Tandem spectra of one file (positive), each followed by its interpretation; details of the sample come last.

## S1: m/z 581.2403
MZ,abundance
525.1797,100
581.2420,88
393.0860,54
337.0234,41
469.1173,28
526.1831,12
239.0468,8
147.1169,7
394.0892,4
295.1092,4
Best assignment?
Losses from the precursor: C4H8 to 525.1797. Small ions: 147.1169 C11H15+. Eluted at 22.3 min.

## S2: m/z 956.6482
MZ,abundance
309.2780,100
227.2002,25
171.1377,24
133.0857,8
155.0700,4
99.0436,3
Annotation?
Small ions: 171.1377 C10H19O2+, 133.0857 C6H13O3+. Eluted at 22.4 min.

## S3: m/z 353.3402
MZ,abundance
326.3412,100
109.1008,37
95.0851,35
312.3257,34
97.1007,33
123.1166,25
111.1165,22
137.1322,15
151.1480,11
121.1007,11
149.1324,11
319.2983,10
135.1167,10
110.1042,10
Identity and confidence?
Best ion formula, uncertain: C23H45O2+. Estimated probability 0.81. Eluted at 22.5 min.
Peak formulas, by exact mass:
- 95.0851 C7H11+
- 97.1007 C7H13+
- 109.1008 C8H13+
- 111.1165 C8H15+
- 121.1007 C9H13+
- 123.1166 C9H15+
- 135.1167 C10H15+
- 137.1322 C10H17+
- 149.1324 C11H17+
- 151.1480 C11H19+
- 319.2983 C22H39O+ loss of CH6O

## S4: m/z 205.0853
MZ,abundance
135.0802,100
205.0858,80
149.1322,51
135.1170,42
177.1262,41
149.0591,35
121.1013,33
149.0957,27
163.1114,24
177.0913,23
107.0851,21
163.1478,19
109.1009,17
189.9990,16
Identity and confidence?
Best ion formula, uncertain: C12H13O3+. Eluted at 22.6 min.

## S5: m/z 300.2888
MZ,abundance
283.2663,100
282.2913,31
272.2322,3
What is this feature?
Ion formula C18H38NO2+; adduct and structure open. Eluted at 22.6 min.

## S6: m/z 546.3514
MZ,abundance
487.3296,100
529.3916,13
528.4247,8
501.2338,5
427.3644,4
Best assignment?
Ion formula C26H54NNaO7P+; adduct and structure open. A better scan would help confirm this. Much of the strong signal is not assigned to this ion. Eluted at 22.6 min.

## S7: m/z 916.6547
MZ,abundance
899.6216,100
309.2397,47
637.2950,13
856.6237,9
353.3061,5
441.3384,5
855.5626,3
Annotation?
Best ion formula, uncertain: C46H94NO16+. A better scan would help confirm this. Eluted at 22.7 min.

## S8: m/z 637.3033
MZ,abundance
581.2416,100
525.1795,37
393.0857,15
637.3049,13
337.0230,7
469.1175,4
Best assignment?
Losses from the precursor: C4H8 to 581.2416. Ranked ion formulas (unconfirmed): C29H49O15+ (92% of fragment height). If C29H49O15+: peaks explained: 581.2416 C25H41O15+, 525.1795 C21H33O15+, 469.1175 C17H25O15+, 393.0857 C11H21O15+, 337.0230 C7H13O15+. Eluted at 22.8 min.

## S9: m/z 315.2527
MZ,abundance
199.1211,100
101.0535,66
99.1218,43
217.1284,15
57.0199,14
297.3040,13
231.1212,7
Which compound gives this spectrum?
Best ion formula, uncertain: C18H35O4+. A better scan would help confirm this. Much of the strong signal is not assigned to this ion. Eluted at 23.0 min.

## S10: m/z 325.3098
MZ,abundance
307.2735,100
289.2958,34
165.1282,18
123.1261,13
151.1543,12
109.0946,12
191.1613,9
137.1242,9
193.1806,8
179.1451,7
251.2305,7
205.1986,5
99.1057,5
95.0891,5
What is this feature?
Ion formula C21H41O2+; adduct and structure open. A better scan would help confirm this. Much of the strong signal is not assigned to this ion. Eluted at 23.0 min.

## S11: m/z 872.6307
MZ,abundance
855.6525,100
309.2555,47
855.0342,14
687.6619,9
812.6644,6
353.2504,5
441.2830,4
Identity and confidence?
Best ion formula, uncertain: C44H90NO15+. A better scan would help confirm this. Much of the strong signal is not assigned to this ion. Eluted at 23.0 min.

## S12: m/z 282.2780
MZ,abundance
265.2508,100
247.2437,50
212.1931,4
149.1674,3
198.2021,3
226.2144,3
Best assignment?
Ion formula C18H36NO+; adduct and structure open. Eluted at 23.1 min.

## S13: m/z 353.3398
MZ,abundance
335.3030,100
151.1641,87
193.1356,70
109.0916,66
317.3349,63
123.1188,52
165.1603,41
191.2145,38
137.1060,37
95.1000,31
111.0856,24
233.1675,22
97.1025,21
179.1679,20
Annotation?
Ion formula C23H45O2+; adduct and structure open. A better scan would help confirm this. Much of the strong signal is not assigned to this ion. Eluted at 23.1 min.

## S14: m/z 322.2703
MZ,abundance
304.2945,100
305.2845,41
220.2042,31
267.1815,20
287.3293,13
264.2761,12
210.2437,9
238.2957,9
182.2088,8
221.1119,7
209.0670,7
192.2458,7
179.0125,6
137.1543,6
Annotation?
Ion formula C18H37NNaO2+; adduct and structure open. Another ion of the same compound would help confirm this. Eluted at 23.1 min.

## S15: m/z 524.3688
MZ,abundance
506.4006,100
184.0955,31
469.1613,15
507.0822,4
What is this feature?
Best ion formula, uncertain: C26H55NO7P+. Much of the strong signal is not assigned to this ion. Eluted at 23.3 min.

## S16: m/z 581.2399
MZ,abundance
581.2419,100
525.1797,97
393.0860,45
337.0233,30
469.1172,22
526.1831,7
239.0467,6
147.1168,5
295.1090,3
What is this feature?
Losses from the precursor: C4H8 to 525.1797. Small ions: 147.1168 C11H15+. Eluted at 23.3 min.

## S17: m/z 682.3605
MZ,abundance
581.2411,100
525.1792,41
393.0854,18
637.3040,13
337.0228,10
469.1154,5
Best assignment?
Losses from the precursor: C2H7N to 637.3040. Ranked ion formulas (unconfirmed): C44H48N3O4+ (100% of fragment height). Eluted at 23.3 min.

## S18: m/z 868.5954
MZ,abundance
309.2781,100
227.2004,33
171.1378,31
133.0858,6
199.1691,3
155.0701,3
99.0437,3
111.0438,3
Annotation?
Ion C44H86NO15+, likely [M+NH4]+ of C44H82O15; structure open. Estimated probability 0.74. Eluted at 23.4 min.
Structure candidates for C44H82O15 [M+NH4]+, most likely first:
- 0.17 CCCCCCCCC=CCCCCCCCC(=O)OCCOCCOCCOCCOCCOCCOCCOCCOCCOCCOC(=O)CCCCC(=O)O (in silico)
- 0.83 none of these
Peak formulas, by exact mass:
- 133.0858 C6H13O3+
- 171.1378 C10H19O2+
- 227.2004 C14H27O2+
- 309.2781 C20H37O2+

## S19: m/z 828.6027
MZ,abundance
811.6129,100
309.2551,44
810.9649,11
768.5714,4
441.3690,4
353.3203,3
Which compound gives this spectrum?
Best ion formula, uncertain: C42H86NO14+. A better scan would help confirm this. Much of the strong signal is not assigned to this ion. Eluted at 23.4 min.

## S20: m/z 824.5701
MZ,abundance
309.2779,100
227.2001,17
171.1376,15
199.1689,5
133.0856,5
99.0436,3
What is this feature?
Best ion formula, uncertain: C42H82NO14+. Estimated probability 0.70. Eluted at 23.6 min.
Structure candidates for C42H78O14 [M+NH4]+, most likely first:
- 0.16 CCCCCCCCC=CCCCCCCCC(=O)OCCOCCOCCOCCOCCOCCOCCOCCOCCOC(=O)CCCCC(=O)O (in silico)
- 0.84 none of these
Peak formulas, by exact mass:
- 133.0856 C6H13O3+
- 171.1376 C10H19O2+
- 199.1689 C12H23O2+
- 227.2001 C14H27O2+
- 309.2779 C20H37O2+

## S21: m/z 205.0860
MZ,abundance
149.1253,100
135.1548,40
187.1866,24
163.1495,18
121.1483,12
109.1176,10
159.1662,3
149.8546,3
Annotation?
Best ion formula, uncertain: C12H13O3+. A better scan would help confirm this. Much of the strong signal is not assigned to this ion. Eluted at 23.7 min.

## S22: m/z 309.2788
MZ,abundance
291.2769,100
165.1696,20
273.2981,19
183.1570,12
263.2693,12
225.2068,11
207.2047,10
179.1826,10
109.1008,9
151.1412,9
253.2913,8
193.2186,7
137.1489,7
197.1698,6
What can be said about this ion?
Best ion formula, uncertain: C20H37O2+. A better scan would help confirm this. Much of the strong signal is not assigned to this ion. Eluted at 23.7 min.

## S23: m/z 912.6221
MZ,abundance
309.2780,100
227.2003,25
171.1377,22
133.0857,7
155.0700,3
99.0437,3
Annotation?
Ion C46H90NO16+, likely [M+NH4]+ of C46H86O16; structure open. Estimated probability 0.82. Eluted at 23.8 min.
Structure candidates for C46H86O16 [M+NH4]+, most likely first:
- 0.16 CCCCCCCCC=CCCCCCCCC(=O)OCCOCCOCCOCCOCCOCCOCCOCCOCCOCCOCCOC(=O)CCCCC(=O)O (in silico)
- 0.84 none of these
Peak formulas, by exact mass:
- 133.0857 C6H13O3+
- 171.1377 C10H19O2+
- 227.2003 C14H27O2+
- 309.2780 C20H37O2+

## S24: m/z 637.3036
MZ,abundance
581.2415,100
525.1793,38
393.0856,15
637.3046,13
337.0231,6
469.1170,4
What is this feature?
Best ion formula, uncertain: C33H51O8P2+. Another ion of the same compound would help confirm this. Estimated probability 0.68. Eluted at 23.9 min.
Peak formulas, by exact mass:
- 337.0231 C11H15O8P2+
- 393.0856 C15H23O8P2+
- 525.1793 C25H35O8P2+
- 581.2415 C29H43O8P2+ loss of C4H8
- 637.3046 precursor

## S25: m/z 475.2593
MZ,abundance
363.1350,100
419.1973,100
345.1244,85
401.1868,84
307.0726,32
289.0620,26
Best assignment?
Losses from the precursor: C4H8 to 419.1973. Ranked ion formulas (unconfirmed): C27H40O5P+ (97% of fragment height). If right, neutral C27H39O5P, [M+H]+. If C27H40O5P+: main product ions: 419.1973 C23H32O5P+, 401.1868 C23H30O4P+, 363.1350 C19H24O5P+, 345.1244 C19H22O4P+, 307.0726 C15H16O5P+, 289.0620 C15H14O4P+. Eluted at 24.1 min.

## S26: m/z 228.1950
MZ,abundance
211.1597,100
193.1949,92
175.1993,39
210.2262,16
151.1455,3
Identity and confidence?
Best ion formula, uncertain: C13H26NO2+. A better scan would help confirm this. Much of the strong signal is not assigned to this ion. Eluted at 24.1 min.

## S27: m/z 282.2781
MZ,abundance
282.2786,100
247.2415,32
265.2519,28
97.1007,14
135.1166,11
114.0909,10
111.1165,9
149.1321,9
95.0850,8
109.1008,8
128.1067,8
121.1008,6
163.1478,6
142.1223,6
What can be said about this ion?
Tentatively the lipid FA 18:1 amide (C18H35NO, [M+H]+). Estimated probability 0.53. Eluted at 24.1 min.
Peak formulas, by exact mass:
- 95.0850 C7H11+
- 97.1007 C7H13+
- 109.1008 C8H13+
- 111.1165 C8H15+
- 114.0909 C6H12NO+
- 121.1008 C9H13+
- 128.1067 C7H14NO+
- 135.1166 C10H15+
- 142.1223 C8H16NO+
- 149.1321 C11H17+
- 247.2415 C18H31+ loss of H2O + NH3
- 265.2519 C18H33O+ loss of NH3
- 282.2786 precursor

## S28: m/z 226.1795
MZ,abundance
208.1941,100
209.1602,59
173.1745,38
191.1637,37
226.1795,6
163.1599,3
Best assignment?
Ion formula C13H24NO2+; adduct and structure open. A better scan would help confirm this. Much of the strong signal is not assigned to this ion. Eluted at 24.2 min.

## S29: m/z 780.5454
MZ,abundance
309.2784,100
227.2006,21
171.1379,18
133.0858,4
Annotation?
Ion C40H78NO13+, likely [M+NH4]+ of C40H74O13; structure open. Estimated probability 0.83. Eluted at 24.3 min.
Structure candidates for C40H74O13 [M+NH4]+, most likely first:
- 0.19 CCCCCCCCC=CCCCCCCCC(=O)OCCOCCOCCOCCOCCOCCOCCOCCOC(=O)CCCCC(=O)O (in silico)
- 0.81 none of these
Peak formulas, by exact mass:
- 133.0858 C6H13O3+
- 171.1379 C10H19O2+
- 227.2006 C14H27O2+
- 309.2784 C20H37O2+

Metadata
Species: Homo sapiens
Acquired on: LTQ Orbitrap Velos
Extract: MPLEx chloroform phase (lipids)
Method: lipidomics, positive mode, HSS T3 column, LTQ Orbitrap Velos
Time: 0 h
Treatment: icMERS-CoV infection
Material: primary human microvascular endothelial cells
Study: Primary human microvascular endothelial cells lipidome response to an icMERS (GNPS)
